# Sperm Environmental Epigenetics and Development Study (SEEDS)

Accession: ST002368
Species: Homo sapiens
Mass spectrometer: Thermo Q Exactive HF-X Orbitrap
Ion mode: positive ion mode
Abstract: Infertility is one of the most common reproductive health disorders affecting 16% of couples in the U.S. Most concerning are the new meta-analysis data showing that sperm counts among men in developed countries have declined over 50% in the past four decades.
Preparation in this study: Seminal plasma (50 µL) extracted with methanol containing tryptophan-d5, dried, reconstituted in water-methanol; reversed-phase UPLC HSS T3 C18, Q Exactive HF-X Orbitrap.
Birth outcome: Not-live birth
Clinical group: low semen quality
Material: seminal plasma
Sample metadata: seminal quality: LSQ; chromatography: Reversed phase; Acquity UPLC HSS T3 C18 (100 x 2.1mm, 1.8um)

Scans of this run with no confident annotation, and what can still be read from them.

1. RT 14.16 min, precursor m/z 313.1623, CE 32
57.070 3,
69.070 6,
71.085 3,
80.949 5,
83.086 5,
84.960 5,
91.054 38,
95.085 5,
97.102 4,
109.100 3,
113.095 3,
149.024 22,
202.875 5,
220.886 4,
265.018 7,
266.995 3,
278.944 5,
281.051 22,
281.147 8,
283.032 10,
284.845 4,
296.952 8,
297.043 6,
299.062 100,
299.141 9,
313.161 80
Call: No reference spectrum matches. No confident formula. Small ions: 91.054 C7H7+, 83.086 C6H11+, 69.070 C5H9+. Commonly read as 91.054 (benzyl or tropylium), though other structures fit. The spectrum may be mixed.

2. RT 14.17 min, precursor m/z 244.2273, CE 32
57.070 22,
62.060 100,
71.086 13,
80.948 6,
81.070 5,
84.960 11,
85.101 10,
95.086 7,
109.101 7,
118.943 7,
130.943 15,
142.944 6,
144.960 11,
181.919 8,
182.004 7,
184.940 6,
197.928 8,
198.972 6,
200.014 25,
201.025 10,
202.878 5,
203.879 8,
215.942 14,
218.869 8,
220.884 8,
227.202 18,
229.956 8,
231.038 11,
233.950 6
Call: Ion C14H30NO2+, likely [M+H]+ of C14H29NO2; structure open. Likely class: Organonitrogen compounds. The spectrum may be mixed.
Candidates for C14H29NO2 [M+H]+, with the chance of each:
- N-lauroylethanolamine, CCCCCCCCCCCC(=O)NCCO: 0.30
- not listed: 0.70

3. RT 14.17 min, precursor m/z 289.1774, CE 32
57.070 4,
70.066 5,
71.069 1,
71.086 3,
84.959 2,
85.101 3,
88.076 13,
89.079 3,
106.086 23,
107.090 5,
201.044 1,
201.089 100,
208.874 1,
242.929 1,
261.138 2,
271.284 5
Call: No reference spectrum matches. No confident formula. Small ions: 106.086 C4H12NO2+, 88.076 C4H10NO+. The spectrum may be mixed.
